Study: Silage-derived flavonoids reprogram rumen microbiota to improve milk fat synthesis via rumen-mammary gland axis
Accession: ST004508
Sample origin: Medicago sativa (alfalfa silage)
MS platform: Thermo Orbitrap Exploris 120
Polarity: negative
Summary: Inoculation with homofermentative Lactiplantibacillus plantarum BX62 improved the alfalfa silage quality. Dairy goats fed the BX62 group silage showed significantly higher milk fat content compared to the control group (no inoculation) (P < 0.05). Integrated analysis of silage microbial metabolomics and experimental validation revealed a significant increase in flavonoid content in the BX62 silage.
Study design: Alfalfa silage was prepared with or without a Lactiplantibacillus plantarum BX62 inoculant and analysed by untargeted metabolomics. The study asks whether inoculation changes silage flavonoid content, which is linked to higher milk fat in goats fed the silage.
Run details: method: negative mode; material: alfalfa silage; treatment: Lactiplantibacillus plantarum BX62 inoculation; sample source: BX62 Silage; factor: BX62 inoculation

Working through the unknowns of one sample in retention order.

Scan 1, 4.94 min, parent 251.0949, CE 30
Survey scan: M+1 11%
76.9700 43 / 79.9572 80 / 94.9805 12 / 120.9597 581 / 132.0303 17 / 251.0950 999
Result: Main product ions: 120.9597 C2HO4S-, 76.9700 CHO2S-. Tentatively 2-octoxy-2-oxoethanesulfonic acid, CCCCCCCCOC(=O)CS(=O)(=O)O or a related isomer (C10H20O5S, [M-H]-). Class: Organic sulfonic acids and derivatives.
Ranked candidates for C10H20O5S [M-H]-: 0.46 2-octoxy-2-oxoethanesulfonic acid, CCCCCCCCOC(=O)CS(=O)(=O)O; 0.06 2-(6-methylheptoxy)-2-oxoethanesulfonic acid, CC(C)CCCCCOC(=O)CS(=O)(=O)O; 0.05 CCCCC(CC)COC(=O)CS(=O)(=O)O (in silico); 0.43 something else

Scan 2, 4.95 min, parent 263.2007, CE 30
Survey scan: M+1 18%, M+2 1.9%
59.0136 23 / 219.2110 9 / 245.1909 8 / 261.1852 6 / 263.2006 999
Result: Neutral losses: H2O to 245.1909, CO2 to 219.2110. Assigned ions: 219.2110 C16H27-, 59.0136 C2H3O2-. Tentatively the lipid FA 17:3 (C17H28O2, [M-H]-).

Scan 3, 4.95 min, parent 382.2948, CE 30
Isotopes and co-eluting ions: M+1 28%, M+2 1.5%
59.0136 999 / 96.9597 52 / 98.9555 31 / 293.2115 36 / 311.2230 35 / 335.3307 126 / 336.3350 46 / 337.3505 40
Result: Ion C22H40NO4-, likely [M-H]- of C22H41NO4; structure open.

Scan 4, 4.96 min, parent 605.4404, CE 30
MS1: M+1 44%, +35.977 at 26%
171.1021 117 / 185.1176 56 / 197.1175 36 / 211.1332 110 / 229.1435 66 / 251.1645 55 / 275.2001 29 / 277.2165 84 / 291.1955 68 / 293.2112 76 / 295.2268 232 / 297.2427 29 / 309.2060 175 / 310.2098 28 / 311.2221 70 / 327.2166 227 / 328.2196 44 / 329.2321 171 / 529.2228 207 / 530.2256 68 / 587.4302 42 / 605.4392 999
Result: Neutral losses: H2O to 587.4302. Ion formula probably C36H61O7-.

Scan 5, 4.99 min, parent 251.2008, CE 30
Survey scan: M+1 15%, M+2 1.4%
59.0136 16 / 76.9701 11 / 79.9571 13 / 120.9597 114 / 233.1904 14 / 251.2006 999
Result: Neutral losses: H2O to 233.1904. Peaks explained: 233.1904 C16H25O-, 59.0136 C2H3O2-. Composition C16H27O2-; not identified further.

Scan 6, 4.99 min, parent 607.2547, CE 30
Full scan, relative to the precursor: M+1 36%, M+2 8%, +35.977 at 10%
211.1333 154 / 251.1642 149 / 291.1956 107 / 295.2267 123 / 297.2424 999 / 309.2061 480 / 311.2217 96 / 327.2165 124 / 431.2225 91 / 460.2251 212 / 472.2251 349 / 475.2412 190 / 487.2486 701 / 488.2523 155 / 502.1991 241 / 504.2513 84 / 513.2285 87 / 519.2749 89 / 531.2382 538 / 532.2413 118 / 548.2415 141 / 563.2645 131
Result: Neutral losses: CO2 to 563.2645. No formula scored well. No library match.

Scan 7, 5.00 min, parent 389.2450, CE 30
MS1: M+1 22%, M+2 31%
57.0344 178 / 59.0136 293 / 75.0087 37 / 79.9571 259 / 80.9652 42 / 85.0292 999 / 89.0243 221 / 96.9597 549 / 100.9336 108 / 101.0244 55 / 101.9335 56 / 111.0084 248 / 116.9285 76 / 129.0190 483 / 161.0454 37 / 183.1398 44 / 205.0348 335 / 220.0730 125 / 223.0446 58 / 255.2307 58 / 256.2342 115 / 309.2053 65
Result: By mass alone: 129.0190 C5H5O4-, 85.0292 C4H5O2-, 59.0136 C2H3O2-. No formula scored well. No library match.

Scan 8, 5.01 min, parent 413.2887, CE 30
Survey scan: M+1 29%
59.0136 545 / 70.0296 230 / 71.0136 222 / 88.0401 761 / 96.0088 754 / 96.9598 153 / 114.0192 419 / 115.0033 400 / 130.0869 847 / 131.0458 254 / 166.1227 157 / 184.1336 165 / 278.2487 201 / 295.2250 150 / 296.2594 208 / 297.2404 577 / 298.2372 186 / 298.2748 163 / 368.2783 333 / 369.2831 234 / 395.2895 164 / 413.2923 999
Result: By mass alone: 130.0869 C6H12NO2-, 96.0088 C4H2NO2-, 88.0401 C3H6NO2-. No formula scored well. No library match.

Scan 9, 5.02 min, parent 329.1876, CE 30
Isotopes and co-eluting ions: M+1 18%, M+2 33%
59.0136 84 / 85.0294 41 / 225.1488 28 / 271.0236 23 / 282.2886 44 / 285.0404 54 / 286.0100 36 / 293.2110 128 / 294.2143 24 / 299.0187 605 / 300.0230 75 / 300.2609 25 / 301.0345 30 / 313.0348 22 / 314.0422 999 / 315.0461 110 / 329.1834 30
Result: Neutral losses: HCl to 293.2110. Composition C18H30ClO3-; not identified further. Another ion of the same compound would help confirm this.

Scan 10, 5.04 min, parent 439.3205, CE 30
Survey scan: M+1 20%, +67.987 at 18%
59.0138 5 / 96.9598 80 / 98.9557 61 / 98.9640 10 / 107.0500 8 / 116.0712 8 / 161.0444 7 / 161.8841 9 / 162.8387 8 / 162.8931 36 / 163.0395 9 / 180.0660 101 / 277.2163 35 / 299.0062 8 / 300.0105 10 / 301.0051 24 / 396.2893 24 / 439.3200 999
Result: By mass alone: 116.0712 C5H10NO2-, 107.0500 C7H7O-, 59.0138 C2H3O2-. No formula scored well. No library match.

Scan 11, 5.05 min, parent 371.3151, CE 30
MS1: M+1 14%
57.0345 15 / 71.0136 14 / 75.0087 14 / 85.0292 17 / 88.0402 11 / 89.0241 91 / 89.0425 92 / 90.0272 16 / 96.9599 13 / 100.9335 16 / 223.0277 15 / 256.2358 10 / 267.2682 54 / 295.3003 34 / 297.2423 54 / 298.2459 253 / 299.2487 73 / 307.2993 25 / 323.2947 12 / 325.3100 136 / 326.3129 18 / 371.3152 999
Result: Neutral losses: CH2O2 to 325.3100. Assigned ions: 325.3100 C21H41O2-, 297.2423 C18H33O3-, 267.2682 C18H35O-, 89.0241 C3H5O3-. Ion formula probably C22H43O4-.

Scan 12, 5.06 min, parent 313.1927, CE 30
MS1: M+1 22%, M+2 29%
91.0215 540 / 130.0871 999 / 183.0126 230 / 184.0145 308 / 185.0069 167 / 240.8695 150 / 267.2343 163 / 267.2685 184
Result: Composition C18H30ClO2-; not identified further. Another ion of the same compound would help confirm this.

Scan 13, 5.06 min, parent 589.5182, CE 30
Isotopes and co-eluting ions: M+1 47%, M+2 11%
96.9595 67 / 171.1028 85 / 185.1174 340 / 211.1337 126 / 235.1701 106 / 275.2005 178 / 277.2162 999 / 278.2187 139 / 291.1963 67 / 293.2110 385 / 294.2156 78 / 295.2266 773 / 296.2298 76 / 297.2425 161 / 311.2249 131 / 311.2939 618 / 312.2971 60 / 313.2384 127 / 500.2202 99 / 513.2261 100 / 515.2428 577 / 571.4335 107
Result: Main product ions: 311.2939 C20H39O2-, 295.2266 C18H31O3-, 293.2110 C18H29O3-, 277.2162 C18H29O2-. Ion C38H69O4-, likely [M-H]- of C38H70O4; structure open. Class: Fatty Acyls.
Ranked candidates for C38H70O4 [M-H]-: 0.30 8-icosanoyloxyoctadeca-9,12-dienoic acid, CCCCCC=CCC=CC(CCCCCCC(=O)O)OC(=O)CCCCCCCCCCCCCCCCCCC; 0.70 something else

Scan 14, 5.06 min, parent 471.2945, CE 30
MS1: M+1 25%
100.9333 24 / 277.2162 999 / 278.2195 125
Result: Ion C25H43O8-, likely [M-H]- of C25H44O8; structure open.

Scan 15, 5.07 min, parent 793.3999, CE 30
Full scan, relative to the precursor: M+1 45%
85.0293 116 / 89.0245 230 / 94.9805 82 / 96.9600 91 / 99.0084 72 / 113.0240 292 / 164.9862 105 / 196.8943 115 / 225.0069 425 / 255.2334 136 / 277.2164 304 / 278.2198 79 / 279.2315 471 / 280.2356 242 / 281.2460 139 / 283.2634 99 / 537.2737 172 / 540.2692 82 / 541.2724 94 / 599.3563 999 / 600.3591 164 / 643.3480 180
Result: By mass alone: 113.0240 C5H5O3-, 89.0245 C3H5O3-, 85.0293 C4H5O2-. No formula scored well. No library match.

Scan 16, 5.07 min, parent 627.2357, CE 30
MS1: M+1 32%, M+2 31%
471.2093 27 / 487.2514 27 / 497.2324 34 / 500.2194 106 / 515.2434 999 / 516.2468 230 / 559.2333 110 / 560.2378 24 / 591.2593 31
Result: Ion formula probably C35H36ClN4O5-.

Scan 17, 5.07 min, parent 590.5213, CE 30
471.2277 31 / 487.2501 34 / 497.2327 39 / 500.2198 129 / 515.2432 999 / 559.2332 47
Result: Composition C38H69O4-; not identified further. The selected precursor is its M+1 isotope peak. The spectrum may be mixed.

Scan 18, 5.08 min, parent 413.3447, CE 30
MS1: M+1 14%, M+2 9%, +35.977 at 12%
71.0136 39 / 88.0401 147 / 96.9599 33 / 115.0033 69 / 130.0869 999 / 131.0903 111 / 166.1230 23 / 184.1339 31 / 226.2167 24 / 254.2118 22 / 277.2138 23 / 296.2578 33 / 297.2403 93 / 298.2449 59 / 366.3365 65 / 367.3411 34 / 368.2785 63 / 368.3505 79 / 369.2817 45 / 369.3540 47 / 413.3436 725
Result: Ion C24H46NO4-, likely [M-H]- of C24H47NO4; structure open. Class: Carboxylic acids and derivatives. The selected precursor is its M+1 isotope peak.

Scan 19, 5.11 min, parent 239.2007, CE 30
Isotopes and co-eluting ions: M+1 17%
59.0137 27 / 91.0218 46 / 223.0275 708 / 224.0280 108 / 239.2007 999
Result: Ion C15H27O2-, likely [M-H]- of C15H28O2; structure open.

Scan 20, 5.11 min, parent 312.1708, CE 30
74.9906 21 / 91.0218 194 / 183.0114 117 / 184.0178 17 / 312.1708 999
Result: Ion C17H27O3S-, likely [M-H]- of C17H28O3S; structure open. The selected precursor is its M+1 isotope peak. The spectrum may be mixed.

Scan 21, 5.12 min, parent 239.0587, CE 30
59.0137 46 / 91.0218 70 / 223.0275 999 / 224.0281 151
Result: Candidate ion formulas, none certain: C8H15O6S- (score 0.78, explains 70%). If right, neutral C8H16O6S, [M-H]-. Assuming C8H15O6S-: peaks explained: 223.0275 C7H11O6S-, 91.0218 C3H7OS-, 59.0137 C2H3O2-. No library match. The spectrum may be mixed.

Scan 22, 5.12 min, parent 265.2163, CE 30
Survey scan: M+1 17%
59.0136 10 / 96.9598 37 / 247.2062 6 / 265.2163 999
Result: Neutral losses: H2O to 247.2062. Peaks explained: 247.2062 C17H27O-, 59.0136 C2H3O2-. Composition C17H29O2-; not identified further.
